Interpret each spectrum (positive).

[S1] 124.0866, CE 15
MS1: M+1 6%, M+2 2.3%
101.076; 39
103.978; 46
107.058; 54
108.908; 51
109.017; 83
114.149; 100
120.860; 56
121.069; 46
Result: Best ion formula, uncertain: C6H10N3+. Some main peaks are unassigned, so the spectrum may be mixed. Elutes at 679 s.

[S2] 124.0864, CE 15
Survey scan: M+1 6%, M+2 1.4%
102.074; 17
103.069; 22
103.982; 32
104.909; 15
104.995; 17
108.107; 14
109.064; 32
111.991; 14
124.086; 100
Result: Best ion formula, uncertain: C6H10N3+. This scan alone may not settle the call. Elutes at 699 s.

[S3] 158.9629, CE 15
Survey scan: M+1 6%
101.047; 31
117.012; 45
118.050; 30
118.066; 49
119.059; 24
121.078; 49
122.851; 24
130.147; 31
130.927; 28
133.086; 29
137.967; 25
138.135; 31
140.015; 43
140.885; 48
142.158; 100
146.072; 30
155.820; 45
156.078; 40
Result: No confident formula. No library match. Elutes at 710 s.

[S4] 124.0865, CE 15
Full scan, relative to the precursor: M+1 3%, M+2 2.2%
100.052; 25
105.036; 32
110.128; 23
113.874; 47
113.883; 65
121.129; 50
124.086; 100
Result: Best ion formula, uncertain: C6H10N3+. This scan alone may not settle the call. Some main peaks are unassigned, so the spectrum may be mixed. Elutes at 718 s.

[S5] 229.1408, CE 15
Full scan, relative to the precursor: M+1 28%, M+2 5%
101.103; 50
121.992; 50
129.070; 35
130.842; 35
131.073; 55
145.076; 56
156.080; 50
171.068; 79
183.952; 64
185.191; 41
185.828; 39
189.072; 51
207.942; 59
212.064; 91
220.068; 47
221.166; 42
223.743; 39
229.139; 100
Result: No confident formula. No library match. Elutes at 726 s.

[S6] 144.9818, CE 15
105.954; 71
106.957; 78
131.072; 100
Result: Best ion formula, uncertain: C2H7ClO3P+. Some main peaks are unassigned, so the spectrum may be mixed. Elutes at 728 s.

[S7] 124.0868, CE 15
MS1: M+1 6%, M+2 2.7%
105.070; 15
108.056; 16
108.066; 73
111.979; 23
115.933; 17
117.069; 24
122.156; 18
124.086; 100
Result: Best ion formula, uncertain: C6H10N3+. Some main peaks are unassigned, so the spectrum may be mixed. Elutes at 754 s.

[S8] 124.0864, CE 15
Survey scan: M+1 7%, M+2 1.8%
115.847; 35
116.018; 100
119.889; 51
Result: Best ion formula, uncertain: C6H10N3+. Some main peaks are unassigned, so the spectrum may be mixed. Elutes at 774 s.

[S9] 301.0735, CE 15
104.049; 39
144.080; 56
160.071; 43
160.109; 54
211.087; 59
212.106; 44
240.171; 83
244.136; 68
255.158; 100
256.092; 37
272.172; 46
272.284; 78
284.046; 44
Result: Ion formula C18H15NaOP+; adduct and structure open. Another ion of the same compound would help confirm this. Some main peaks are unassigned, so the spectrum may be mixed. The spectrum may be mixed. Elutes at 788 s.

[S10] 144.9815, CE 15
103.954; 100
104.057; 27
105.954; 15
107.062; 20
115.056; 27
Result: Likely inorganic or metal-containing ion. This scan alone may not settle the call. The spectrum may be mixed. Elutes at 800 s.

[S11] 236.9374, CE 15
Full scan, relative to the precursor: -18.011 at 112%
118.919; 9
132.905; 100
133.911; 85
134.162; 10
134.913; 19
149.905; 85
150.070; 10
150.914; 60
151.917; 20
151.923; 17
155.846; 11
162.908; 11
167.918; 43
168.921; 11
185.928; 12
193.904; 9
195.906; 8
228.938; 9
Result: Likely inorganic or metal-containing ion. Elutes at 820 s.

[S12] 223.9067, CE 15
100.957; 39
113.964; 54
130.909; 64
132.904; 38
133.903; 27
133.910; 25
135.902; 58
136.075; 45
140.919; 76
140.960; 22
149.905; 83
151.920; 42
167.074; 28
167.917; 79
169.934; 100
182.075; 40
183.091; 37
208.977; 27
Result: Likely inorganic or metal-containing ion. This scan alone may not settle the call. The spectrum may be mixed. Elutes at 829 s.

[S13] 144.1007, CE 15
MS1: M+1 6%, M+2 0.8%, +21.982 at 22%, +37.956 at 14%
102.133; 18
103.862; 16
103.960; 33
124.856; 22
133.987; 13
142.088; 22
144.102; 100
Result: Best ion formula, uncertain: C7H14NO2+. This scan alone may not settle the call. Some main peaks are unassigned, so the spectrum may be mixed. Elutes at 841 s.

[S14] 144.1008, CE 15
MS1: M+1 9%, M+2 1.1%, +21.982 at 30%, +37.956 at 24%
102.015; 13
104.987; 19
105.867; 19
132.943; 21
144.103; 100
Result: Best ion formula, uncertain: C7H14NO2+. Elutes at 861 s.

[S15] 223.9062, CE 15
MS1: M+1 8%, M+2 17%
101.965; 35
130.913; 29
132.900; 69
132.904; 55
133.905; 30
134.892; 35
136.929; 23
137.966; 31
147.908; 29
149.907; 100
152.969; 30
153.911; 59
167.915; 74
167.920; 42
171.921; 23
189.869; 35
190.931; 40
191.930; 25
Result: Likely inorganic or metal-containing ion. This scan alone may not settle the call. Elutes at 864 s.

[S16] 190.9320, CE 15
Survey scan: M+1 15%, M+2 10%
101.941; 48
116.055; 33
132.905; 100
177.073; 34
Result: Likely inorganic or metal-containing ion. Elutes at 867 s.

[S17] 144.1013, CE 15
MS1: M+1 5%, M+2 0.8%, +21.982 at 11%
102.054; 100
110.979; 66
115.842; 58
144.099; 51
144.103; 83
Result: Best ion formula, uncertain: C7H14NO2+. This scan alone may not settle the call. Elutes at 877 s.

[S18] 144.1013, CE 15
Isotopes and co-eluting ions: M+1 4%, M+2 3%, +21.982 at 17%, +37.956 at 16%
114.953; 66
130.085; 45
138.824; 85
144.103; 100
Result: Best ion formula, uncertain: C7H14NO2+. Elutes at 893 s.

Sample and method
Mass spectrometer: Waters SYNAPT G2-S
